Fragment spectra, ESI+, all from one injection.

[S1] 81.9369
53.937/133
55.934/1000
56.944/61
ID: Likely inorganic or metal-containing ion. (p = 0.80). Retention 11 s.

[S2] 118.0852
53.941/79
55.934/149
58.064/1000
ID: Best ion formula, uncertain: C5H12NO2+. (p = 0.82). Retention 11 s.
Fragment ions: 58.064: C3H8N+ (C2H4O2 lost)

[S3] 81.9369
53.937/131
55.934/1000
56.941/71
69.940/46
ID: Likely inorganic or metal-containing ion. (p = 0.80). Retention 18 s.

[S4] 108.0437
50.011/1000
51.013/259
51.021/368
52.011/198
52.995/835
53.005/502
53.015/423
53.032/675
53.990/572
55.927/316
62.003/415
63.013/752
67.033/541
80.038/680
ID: The ion is C6H6NO+. This scan alone may not settle the call. Much of the strong signal is not assigned to this ion. Retention 24 s.

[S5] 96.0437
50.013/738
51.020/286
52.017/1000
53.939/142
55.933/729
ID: Best ion formula, uncertain: C5H6NO+. This scan alone may not settle the call. Much of the strong signal is not assigned to this ion. Retention 28 s.

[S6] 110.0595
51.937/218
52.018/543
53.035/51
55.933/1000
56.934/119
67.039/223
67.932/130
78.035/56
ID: Best ion formula, uncertain: C6H8NO+. Much of the strong signal is not assigned to this ion. Retention 28 s.

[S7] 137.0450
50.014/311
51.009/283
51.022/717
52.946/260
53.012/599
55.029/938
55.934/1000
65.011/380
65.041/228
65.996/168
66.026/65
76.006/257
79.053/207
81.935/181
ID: C5H5N4O+; most likely C5H4N4O as [M+H]+. No structure assigned. (p = 0.93). Retention 31 s.
Fragment ions: 53.012: C2HN2+ (C3H4N2O lost); 55.029: C2H3N2+ (C3H2N2O lost)
Possible structures for C5H4N4O [M+H]+ (probability): Allopurinol, Oc1ncnc2n[nH]cc12: 0.39; 8H-purin-2-ol, Oc1ncc2c(n1)=NCN=2: 0.18; 3H-pyrazolo[4,3-d]pyrimidin-7-ol, Oc1ncnc2c1N=NC2: 0.05; none of these: 0.38

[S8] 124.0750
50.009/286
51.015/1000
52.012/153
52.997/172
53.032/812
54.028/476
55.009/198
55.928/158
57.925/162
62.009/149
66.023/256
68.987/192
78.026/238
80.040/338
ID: The ion is C7H10NO+. Much of the strong signal is not assigned to this ion. Retention 33 s.

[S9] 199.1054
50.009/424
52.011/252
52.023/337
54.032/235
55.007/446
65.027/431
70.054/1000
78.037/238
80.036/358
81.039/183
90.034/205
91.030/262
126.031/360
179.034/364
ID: Best ion formula, uncertain: C9H15N2O3+. This scan alone may not settle the call. Much of the strong signal is not assigned to this ion. Retention 35 s.

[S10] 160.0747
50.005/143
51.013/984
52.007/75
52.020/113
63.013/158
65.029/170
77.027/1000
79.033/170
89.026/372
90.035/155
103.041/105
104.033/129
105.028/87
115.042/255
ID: The ion is C10H10NO+. This scan alone may not settle the call. Retention 36 s.

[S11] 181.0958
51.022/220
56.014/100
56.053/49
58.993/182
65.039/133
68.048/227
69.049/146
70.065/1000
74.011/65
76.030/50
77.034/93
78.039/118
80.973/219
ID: The ion is C9H13N2O2+. This scan alone may not settle the call. (p = 0.96). Retention 38 s.
Fragment ions: 51.022: C4H3+ (C5H10N2O2 lost); 56.014: C2H2NO+ (C7H11NO lost); 65.039: C5H5+ (C4H8N2O2 lost); 68.048: C4H6N+ (C5H7NO2 lost); 70.065: C4H8N+ (C5H5NO2 lost)

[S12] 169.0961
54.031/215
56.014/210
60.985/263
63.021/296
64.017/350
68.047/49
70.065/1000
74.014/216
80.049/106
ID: C8H13N2O2+; most likely C8H12N2O2 as [M+H]+. No structure assigned. (p = 0.89). Retention 41 s.
Fragment ions: 56.014: C2H2NO+ (C6H11NO lost); 63.021: C5H3+ (C3H10N2O2 lost); 64.017: C4H2N+ (C4H11NO2 lost); 70.065: C4H8N+ (C4H5NO2 lost); 80.049: C5H6N+ (C3H7NO2 lost)
Possible structures (probability): 3-methyl-4-pyrrolidin-2-yl-4H-1,2-oxazol-5-one, CC1=NOC(=O)C1C1CCCN1 as [M+H]+: 0.09; (5-pyrrolidin-2-yl-1,2-oxazol-3-yl)methanol, OCc1cc(C2CCCN2)on1 as [M+H]+ (in silico): 0.05; Alanyl-proline, CC(N)C(=O)N1CCCC1C(=O)O as [M+H-H2O]+: 0.03; none of these: 0.83

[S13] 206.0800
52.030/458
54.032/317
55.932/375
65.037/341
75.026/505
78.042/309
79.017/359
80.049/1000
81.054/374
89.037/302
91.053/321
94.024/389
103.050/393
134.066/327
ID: Best ion formula, uncertain: C11H12NO3+. This scan alone may not settle the call. Retention 43 s.

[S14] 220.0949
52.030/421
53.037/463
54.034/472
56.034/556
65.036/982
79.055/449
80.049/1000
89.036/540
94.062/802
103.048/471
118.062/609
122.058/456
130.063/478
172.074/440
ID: Best ion formula, uncertain: C12H14NO3+. This scan alone may not settle the call. Much of the strong signal is not assigned to this ion. Retention 45 s.

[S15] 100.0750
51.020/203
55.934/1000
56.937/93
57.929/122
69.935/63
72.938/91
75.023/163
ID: Best ion formula, uncertain: C5H10NO+. Much of the strong signal is not assigned to this ion. Retention 46 s.

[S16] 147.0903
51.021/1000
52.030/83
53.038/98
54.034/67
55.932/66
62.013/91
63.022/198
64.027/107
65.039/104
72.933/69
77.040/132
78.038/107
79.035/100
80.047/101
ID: [M+H]+ of C9H10N2; best candidate, uncertain: Dimethylbenzimidazole, Cc1cc2nc[nH]c2cc1C. (p = 0.50). Retention 48 s.
Fragment ions: 51.021: C4H3+ (C5H8N2 lost); 53.038: C4H5+ (C5H6N2 lost); 54.034: C3H4N+ (C6H7N lost); 63.022: C5H3+ (C4H8N2 lost); 65.039: C5H5+ (C4H6N2 lost); 77.040: C6H5+ (C3H6N2 lost)
Possible structures for C9H10N2 [M+H]+ (probability): Dimethylbenzimidazole, Cc1cc2nc[nH]c2cc1C: 0.50; 1,3-Dimethylpyrrolo[1,2-a]pyrazine, Cc1cn2cccc2c(C)n1: 0.06; 3,4-Dimethylpyrrolo[1,2-a]pyrazine, Cc1ncc2cccn2c1C: 0.05; none of these: 0.39

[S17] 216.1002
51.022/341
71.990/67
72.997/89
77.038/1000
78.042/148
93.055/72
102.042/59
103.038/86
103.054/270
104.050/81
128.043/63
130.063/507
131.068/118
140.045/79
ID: C13H14NO2+; most likely C13H13NO2 as [M+H]+. No structure assigned. (p = 0.70). Retention 50 s.
Fragment ions: 51.022: C4H3+ (C9H11NO2 lost); 77.038: C6H5+ (C7H9NO2 lost); 103.054: C8H7+ (C5H7NO2 lost); 104.050: C7H6N+ (C6H8O2 lost); 130.063: C9H8N+ (C4H6O2 lost)

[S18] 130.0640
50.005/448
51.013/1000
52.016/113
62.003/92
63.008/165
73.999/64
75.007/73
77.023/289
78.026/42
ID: Best ion formula, uncertain: C9H8N+. May be an in-source fragment. Much of the strong signal is not assigned to this ion. Retention 51 s.

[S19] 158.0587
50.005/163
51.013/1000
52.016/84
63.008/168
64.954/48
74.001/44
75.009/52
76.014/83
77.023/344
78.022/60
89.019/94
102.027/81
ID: Best ion formula, uncertain: C8H9NNaO+. Another ion of the same compound would help confirm this. Much of the strong signal is not assigned to this ion. Retention 51 s.

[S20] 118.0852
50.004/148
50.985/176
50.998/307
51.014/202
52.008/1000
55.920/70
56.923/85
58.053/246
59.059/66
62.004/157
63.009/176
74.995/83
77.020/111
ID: Best ion formula, uncertain: C5H12NO2+. This scan alone may not settle the call. Much of the strong signal is not assigned to this ion. Retention 54 s.

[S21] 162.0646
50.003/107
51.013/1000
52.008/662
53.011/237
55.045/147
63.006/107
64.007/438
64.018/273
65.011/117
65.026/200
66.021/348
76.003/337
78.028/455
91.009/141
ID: The ion is C8H8N3O+. This scan alone may not settle the call. Much of the strong signal is not assigned to this ion. Retention 55 s.

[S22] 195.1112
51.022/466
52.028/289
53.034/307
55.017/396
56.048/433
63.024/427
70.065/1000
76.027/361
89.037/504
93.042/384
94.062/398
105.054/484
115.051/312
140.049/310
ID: C10H15N2O2+; most likely C10H14N2O2 as [M+H]+. No structure assigned. This scan alone may not settle the call. (p = 0.77). Retention 58 s.
Fragment ions: 51.022: C4H3+ (C6H12N2O2 lost); 55.017: C3H3O+ (C7H12N2O lost); 56.048: C3H6N+ (C7H9NO2 lost); 63.024: C5H3+ (C5H12N2O2 lost); 70.065: C4H8N+ (C6H7NO2 lost); 89.037: C7H5+ (C3H10N2O2 lost); 115.051: C4H7N2O2+ (C6H8 lost)

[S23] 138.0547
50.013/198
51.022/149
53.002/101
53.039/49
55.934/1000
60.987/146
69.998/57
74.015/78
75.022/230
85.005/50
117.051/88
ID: The ion is C7H8NO2+. This scan alone may not settle the call. Much of the strong signal is not assigned to this ion. Retention 59 s.

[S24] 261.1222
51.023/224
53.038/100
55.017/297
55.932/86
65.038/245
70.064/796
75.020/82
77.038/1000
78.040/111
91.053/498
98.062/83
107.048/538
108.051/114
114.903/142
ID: [M+H]+ of C14H16N2O3; probably cyclo(tyrosyl-prolyl), O=C1NC(Cc2ccc(O)cc2)C(=O)N2CCCC12 or a near isomer. (p = 0.89). Retention 59 s.
Fragment ions: 51.023: C4H3+; 53.038: C4H5+; 55.017: C3H3O+; 65.038: C5H5+ (C9H12N2O3 lost); 70.064: C4H8N+ (C10H9NO3 lost); 77.038: C6H5+ (C8H12N2O3 lost); 91.053: C7H7+ (C7H10N2O3 lost); 107.048: C7H7O+ (C7H10N2O2 lost)
Possible structures for C14H16N2O3 [M+H]+ (probability): cyclo(tyrosyl-prolyl), O=C1NC(Cc2ccc(O)cc2)C(=O)N2CCCC12: 0.89; none of these: 0.11

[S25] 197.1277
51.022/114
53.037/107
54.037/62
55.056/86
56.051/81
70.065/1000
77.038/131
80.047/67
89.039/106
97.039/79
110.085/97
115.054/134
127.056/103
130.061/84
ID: C10H17N2O2+; most likely C10H16N2O2 as [M+H]+. No structure assigned. (p = 0.83). Retention 60 s.
Fragment ions: 51.022: C4H3+ (C6H14N2O2 lost); 53.037: C4H5+ (C6H12N2O2 lost); 70.065: C4H8N+ (C6H9NO2 lost); 77.038: C6H5+ (C4H12N2O2 lost); 89.039: C7H5+ (C3H12N2O2 lost); 97.039: C4H5N2O+ (C6H12O lost); 115.054: C9H7+ (CH10N2O2 lost)

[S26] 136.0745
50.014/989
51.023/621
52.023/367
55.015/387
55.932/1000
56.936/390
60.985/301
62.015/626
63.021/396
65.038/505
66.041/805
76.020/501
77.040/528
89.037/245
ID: Best ion formula, uncertain: C8H10NO+. (p = 0.50). Retention 62 s.
Fragment ions: 51.023: C4H3+ (C4H7NO lost); 65.038: C5H5+ (C3H5NO lost); 77.040: C6H5+ (C2H5NO lost); 89.037: C7H5+ (CH5NO lost)

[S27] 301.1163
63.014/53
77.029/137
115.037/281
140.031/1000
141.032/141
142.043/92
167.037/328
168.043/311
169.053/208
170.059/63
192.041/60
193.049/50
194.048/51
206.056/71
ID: The ion is C16H17N2O4+. This scan alone may not settle the call. Retention 64 s.

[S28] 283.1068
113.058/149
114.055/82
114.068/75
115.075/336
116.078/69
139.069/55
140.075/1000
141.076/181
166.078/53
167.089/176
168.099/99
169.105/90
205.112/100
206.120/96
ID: The ion is C16H15N2O3+. This scan alone may not settle the call. Much of the strong signal is not assigned to this ion. Retention 65 s.

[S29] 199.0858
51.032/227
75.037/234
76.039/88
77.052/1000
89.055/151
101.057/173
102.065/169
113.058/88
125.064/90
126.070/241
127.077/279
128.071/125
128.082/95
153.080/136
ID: The ion is C12H11N2O+. This scan alone may not settle the call. Much of the strong signal is not assigned to this ion. Retention 65 s.

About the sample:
Source: Antarctic bacteria
Mass spectrometer: Agilent QTOF
Medium: IMA
Treatment: lipopolysaccharide (LPS)
Project: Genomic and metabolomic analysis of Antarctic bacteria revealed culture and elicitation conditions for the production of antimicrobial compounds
